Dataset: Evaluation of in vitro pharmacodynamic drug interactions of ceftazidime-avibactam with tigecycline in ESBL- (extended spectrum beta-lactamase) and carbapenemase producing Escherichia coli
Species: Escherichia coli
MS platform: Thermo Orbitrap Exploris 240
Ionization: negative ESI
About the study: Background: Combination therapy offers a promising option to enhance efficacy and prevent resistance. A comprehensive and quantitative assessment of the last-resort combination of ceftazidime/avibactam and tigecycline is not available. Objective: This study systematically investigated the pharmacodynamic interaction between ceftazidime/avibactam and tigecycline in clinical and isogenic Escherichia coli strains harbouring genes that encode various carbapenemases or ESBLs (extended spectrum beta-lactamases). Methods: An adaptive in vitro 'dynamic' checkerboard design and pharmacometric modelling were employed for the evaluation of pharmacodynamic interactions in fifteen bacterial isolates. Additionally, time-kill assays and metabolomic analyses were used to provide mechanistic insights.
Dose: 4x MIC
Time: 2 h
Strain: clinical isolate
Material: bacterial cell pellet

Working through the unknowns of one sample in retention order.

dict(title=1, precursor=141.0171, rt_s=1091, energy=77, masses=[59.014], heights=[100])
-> Best ion formula, uncertain: C4H6NaO4-. This ion alone may not settle the call. Estimated probability 0.86.

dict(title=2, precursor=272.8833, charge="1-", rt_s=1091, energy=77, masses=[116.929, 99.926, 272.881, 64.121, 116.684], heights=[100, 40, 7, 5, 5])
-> Reads as inorganic or metal-containing ion. This scan alone may not settle the call. Estimated probability 0.78.

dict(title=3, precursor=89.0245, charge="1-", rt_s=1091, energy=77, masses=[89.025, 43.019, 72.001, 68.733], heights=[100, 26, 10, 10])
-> Ion formula C3H5O3-; adduct and structure open. Estimated probability 1.00.

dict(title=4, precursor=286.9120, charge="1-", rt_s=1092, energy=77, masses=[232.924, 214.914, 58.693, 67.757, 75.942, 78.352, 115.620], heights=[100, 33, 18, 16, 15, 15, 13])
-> Reads as inorganic or metal-containing ion. This scan alone may not settle the call. Estimated probability 0.78.

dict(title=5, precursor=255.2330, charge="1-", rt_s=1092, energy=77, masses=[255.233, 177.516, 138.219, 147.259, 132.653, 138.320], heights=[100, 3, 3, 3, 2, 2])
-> Ion formula C16H31O2-; adduct and structure open. This scan alone may not settle the call.

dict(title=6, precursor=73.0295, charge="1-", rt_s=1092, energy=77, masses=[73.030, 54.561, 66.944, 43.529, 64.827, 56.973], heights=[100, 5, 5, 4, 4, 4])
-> Ion formula C3H5O2-; adduct and structure open. This scan alone may not settle the call.

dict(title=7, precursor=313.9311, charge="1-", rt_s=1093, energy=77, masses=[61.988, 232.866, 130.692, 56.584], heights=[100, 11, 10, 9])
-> Reads as inorganic or metal-containing ion. This scan alone may not settle the call. Estimated probability 0.78.

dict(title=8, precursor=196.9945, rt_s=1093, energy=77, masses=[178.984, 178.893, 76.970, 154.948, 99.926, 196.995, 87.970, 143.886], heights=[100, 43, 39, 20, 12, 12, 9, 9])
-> Reads as inorganic or metal-containing ion. Estimated probability 0.80.

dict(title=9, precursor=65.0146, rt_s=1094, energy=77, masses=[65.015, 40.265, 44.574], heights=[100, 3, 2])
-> Ion formula C3HN2-; adduct and structure open. This scan alone may not settle the call.

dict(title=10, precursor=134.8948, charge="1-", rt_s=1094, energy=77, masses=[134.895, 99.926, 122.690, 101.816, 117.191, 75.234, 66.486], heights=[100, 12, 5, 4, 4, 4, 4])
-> Reads as inorganic or metal-containing ion. This scan alone may not settle the call. Estimated probability 0.78.

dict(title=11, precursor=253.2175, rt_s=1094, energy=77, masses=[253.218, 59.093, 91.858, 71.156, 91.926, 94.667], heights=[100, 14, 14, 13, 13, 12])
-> Ion formula C16H29O2-; adduct and structure open. This scan alone may not settle the call.

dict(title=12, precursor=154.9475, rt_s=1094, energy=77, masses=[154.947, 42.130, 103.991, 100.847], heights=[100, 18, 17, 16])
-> Best ion formula, uncertain: C2H3O4S2-. This scan alone may not settle the call. The spectrum may be mixed.

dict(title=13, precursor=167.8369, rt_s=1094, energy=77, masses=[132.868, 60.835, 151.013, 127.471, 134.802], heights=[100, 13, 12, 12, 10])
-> Reads as inorganic or metal-containing ion. This scan alone may not settle the call. Estimated probability 0.78.

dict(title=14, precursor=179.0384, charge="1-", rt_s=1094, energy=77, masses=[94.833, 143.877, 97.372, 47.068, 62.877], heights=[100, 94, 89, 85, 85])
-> Best ion formula, uncertain: C6H11O4S-. This scan alone may not settle the call. Much of the strong signal is not assigned to this ion.

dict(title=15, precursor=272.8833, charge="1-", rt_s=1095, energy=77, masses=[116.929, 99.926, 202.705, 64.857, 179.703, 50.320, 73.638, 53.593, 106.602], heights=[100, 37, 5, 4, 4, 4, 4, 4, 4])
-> Reads as inorganic or metal-containing ion. This scan alone may not settle the call. Estimated probability 0.78.

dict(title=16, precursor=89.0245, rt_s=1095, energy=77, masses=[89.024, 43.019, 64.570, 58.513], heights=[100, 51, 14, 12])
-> Ion formula C3H5O3-; adduct and structure open. This scan alone may not settle the call. Estimated probability 0.98.

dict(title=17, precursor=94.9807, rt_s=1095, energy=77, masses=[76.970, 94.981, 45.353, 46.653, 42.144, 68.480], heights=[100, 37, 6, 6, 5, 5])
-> Likely formula CH4O3S ([M-H]-, ion CH3O3S-). This scan alone may not settle the call. Estimated probability 0.78.
Candidates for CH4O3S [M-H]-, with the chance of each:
- Methanesulfonic acid, CS(=O)(=O)O (0.29)
- C=S(=O)(O)O (0.05)
- hydroxymethanesulfinic acid, O=S(O)CO (0.03)
- none of these (0.63)

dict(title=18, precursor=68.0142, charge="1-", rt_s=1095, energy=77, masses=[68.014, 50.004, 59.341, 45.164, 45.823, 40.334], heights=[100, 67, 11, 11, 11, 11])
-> Likely formula C3H3NO ([M-H]-, ion C3H2NO-). This scan alone may not settle the call. Estimated probability 0.84.

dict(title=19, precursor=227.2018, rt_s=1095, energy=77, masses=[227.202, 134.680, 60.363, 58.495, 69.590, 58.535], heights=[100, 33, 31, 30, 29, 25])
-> Ion formula C14H27O2-; adduct and structure open. This scan alone may not settle the call. Much of the strong signal is not assigned to this ion.

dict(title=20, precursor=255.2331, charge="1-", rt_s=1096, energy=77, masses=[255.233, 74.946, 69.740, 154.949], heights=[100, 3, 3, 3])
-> Best ion formula, uncertain: C16H31O2-.

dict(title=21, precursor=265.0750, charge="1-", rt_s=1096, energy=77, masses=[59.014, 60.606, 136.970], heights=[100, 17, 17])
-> Ion formula C10H17O6S-; adduct and structure open. This scan alone may not settle the call. Estimated probability 0.92.

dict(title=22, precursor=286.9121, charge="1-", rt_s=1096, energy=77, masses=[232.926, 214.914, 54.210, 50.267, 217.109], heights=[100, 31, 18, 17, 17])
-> Reads as inorganic or metal-containing ion. This scan alone may not settle the call. Estimated probability 0.78.

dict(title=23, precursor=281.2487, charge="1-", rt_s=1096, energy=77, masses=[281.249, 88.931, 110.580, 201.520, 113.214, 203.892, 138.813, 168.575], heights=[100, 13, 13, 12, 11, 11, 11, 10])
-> Ion formula C18H33O2-; adduct and structure open. This scan alone may not settle the call.

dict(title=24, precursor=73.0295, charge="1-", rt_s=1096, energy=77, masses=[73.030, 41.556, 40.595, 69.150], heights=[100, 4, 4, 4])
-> Ion formula C3H5O2-; adduct and structure open. This scan alone may not settle the call.

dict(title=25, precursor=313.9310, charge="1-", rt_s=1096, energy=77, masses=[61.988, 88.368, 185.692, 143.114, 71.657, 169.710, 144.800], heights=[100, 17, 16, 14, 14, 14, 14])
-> Reads as inorganic or metal-containing ion. This scan alone may not settle the call. Estimated probability 0.78.

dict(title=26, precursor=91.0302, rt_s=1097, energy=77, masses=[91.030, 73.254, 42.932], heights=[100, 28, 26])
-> Ion formula C5H3N2-; adduct and structure open. This scan alone may not settle the call.

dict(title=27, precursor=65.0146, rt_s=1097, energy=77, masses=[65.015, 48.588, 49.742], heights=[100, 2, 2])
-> Ion formula C3HN2-; adduct and structure open. This scan alone may not settle the call.

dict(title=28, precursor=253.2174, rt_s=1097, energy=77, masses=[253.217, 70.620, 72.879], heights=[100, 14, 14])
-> Ion formula C16H29O2-; adduct and structure open. This scan alone may not settle the call.

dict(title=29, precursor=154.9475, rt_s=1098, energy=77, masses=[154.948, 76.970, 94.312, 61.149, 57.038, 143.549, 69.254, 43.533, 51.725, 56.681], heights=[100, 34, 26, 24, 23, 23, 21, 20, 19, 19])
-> Best ion formula, uncertain: C2H3O4S2-. This scan alone may not settle the call. Much of the strong signal is not assigned to this ion. The spectrum may be mixed.
